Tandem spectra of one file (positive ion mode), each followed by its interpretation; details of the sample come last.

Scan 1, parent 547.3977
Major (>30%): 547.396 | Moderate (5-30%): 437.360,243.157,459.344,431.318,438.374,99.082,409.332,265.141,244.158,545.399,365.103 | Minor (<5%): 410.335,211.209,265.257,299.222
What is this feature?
Tentative composition C31H56NaO6+. tR 650 s.
Peak formulas, by exact mass: 547.396 = precursor; 459.344 = C27H48NaO4+; 437.360 = C25H50NaO4+; 409.332 = C25H45O4+; 299.222 = C17H31O4+; 265.141 = C13H22NaO4+; 243.157 = C11H24NaO4+

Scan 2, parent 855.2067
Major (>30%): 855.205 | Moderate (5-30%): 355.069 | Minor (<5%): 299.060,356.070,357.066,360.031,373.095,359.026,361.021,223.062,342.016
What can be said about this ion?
Likely siloxane background ion. tR 654 s.

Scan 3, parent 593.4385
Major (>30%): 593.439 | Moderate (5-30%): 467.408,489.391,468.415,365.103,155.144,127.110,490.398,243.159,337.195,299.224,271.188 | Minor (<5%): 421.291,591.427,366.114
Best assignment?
Tentative composition C33H62NaO7+. tR 658 s.
Peak formulas, by exact mass: 593.439 = precursor; 489.391 = C29H54NaO4+; 421.291 = C23H42NaO5+; 271.188 = C13H28NaO4+; 243.159 = C13H23O4+

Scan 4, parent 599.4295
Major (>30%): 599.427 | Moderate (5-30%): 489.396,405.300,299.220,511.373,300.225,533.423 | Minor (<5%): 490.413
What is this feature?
The ion is C35H60NaO6+. tR 659 s.

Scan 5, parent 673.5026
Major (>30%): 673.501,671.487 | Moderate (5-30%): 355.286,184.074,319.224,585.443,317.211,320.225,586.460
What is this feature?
Tentative composition C39H70NaO7+. This scan alone may not settle the call. tR 659 s.

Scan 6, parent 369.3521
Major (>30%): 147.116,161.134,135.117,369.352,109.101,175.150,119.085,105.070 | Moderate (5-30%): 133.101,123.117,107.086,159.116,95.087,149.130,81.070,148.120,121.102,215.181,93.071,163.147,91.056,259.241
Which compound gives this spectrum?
[M+H-H2O]+ of C27H46O; best candidate, uncertain: Cholesterol, CC(C)CCCC(C)C1CCC2C3CC=C4CC(O)CCC4(C)C3CCC12C. Likely class: Steroids and steroid derivatives. tR 660 s.
Peak formulas, by exact mass: 369.352 = precursor; 259.241 = C19H31+; 159.116 = C12H15+; 147.116 = C11H15+; 135.117 = C10H15+; 133.101 = C10H13+; 123.117 = C9H15+; 119.085 = C9H11+; 109.101 = C8H13+; 107.086 = C8H11+; 105.070 = C8H9+; 93.071 = C7H9+; 81.070 = C6H9+
Structure candidates for C27H46O [M+H-H2O]+, most likely first: 0.58 Cholesterol, CC(C)CCCC(C)C1CCC2C3CC=C4CC(O)CCC4(C)C3CCC12C; 0.42 something else

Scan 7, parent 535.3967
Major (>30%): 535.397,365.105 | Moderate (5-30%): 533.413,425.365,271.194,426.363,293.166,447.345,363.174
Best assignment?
The ion is C30H56NaO6+. This scan alone may not settle the call. tR 660 s.

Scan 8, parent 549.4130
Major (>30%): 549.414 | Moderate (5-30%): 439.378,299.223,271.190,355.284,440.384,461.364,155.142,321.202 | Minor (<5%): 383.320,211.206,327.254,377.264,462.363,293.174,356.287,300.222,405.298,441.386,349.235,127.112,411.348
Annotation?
Tentative composition C31H58NaO6+. tR 673 s.
Peak formulas, by exact mass: 549.414 = precursor; 461.364 = C29H49O4+; 439.378 = C27H51O4+; 411.348 = C25H47O4+; 405.298 = C23H42NaO4+; 355.284 = C21H39O4+; 349.235 = C19H34NaO4+; 327.254 = C19H35O4+; 321.202 = C17H30NaO4+; 293.174 = C17H25O4+; 271.190 = C15H27O4+; 211.206 = C14H27O+; 127.112 = C8H15O+

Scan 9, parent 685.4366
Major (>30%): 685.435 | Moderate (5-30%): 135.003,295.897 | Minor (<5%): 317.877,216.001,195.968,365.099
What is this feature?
The ion is C42H63NaO4P+. Another ion of the same compound would help confirm this. tR 701 s.

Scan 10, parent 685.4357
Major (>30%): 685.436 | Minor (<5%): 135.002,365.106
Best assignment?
The ion is C42H63NaO4P+. Another ion of the same compound would help confirm this. tR 703 s.

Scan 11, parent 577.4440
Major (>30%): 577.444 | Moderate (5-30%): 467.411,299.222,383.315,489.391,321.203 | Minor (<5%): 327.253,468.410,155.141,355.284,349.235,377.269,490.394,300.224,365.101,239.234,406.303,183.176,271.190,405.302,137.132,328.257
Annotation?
Tentative composition C33H62NaO6+. tR 705 s.
Peak formulas, by exact mass: 577.444 = precursor; 489.391 = C29H54NaO4+; 467.411 = C29H55O4+; 383.315 = C23H43O4+; 355.284 = C21H39O4+; 349.235 = C19H34NaO4+; 327.253 = C19H35O4+; 321.203 = C17H30NaO4+; 299.222 = C17H31O4+; 271.190 = C15H27O4+; 137.132 = C10H17+

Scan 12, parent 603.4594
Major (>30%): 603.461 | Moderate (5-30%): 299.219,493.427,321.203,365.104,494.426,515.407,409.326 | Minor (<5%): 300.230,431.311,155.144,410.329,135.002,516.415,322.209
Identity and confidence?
Tentative composition C35H64NaO6+. tR 706 s.
Peak formulas, by exact mass: 603.461 = precursor; 515.407 = C31H56NaO4+; 493.427 = C31H57O4+; 431.311 = C25H44NaO4+; 321.203 = C17H30NaO4+; 299.219 = C15H32NaO4+

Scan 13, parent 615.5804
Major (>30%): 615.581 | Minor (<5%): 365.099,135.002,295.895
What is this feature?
Likely inorganic or metal-containing ion. This scan alone may not settle the call. tR 709 s.

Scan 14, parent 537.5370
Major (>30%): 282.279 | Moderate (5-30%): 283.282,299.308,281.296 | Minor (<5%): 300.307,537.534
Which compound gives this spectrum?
[M+H]+ of C34H68N2O2; a weak lead is N-[2-(hexadecanoylamino)ethyl]hexadecanamide, CCCCCCCCCCCCCCCC(=O)NCCNC(=O)CCCCCCCCCCCCCCC or something close to it. Likely class: Fatty Acyls. tR 716 s.
Peak formulas, by exact mass: 537.534 = precursor; 282.279 = C18H36NO+
Structure candidates for C34H68N2O2 [M+H]+, most likely first: 0.68 N-[2-(hexadecanoylamino)ethyl]hexadecanamide, CCCCCCCCCCCCCCCC(=O)NCCNC(=O)CCCCCCCCCCCCCCC; 0.32 something else

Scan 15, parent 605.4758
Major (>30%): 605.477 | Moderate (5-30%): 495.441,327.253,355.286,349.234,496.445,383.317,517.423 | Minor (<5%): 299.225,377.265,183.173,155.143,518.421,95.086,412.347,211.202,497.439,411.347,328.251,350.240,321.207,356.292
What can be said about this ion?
Tentative composition C35H66NaO6+. tR 744 s.
Peak formulas, by exact mass: 605.477 = precursor; 495.441 = C31H59O4+; 411.347 = C25H47O4+; 383.317 = C23H43O4+; 377.265 = C21H38NaO4+; 349.234 = C19H34NaO4+; 327.253 = C19H35O4+; 183.173 = C12H23O+; 155.143 = C10H19O+; 95.086 = C7H11+

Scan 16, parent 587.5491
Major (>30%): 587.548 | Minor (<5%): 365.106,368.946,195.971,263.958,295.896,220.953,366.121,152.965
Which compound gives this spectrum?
Likely inorganic or metal-containing ion. This scan alone may not settle the call. tR 783 s.

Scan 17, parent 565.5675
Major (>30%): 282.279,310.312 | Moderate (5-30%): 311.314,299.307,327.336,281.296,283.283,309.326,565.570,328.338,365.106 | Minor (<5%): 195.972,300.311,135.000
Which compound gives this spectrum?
Likely N-[2-(hexadecanoylamino)ethyl]octadecanamide, CCCCCCCCCCCCCCCCCC(=O)NCCNC(=O)CCCCCCCCCCCCCCC or a close isomer (C36H72N2O2, [M+H]+). tR 785 s.

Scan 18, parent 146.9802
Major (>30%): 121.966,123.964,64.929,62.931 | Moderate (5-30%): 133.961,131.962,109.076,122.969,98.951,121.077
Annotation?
Likely inorganic or metal-containing ion. tR 788 s.

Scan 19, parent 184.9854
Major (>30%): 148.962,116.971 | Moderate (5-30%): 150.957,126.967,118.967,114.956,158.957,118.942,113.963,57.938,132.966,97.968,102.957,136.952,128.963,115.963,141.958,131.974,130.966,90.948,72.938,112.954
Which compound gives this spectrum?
Likely inorganic or metal-containing ion. tR 795 s.

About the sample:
Source given for the study: food metagenome
MS platform: maXis
Material: yogurt
Extract: ethanol
Method: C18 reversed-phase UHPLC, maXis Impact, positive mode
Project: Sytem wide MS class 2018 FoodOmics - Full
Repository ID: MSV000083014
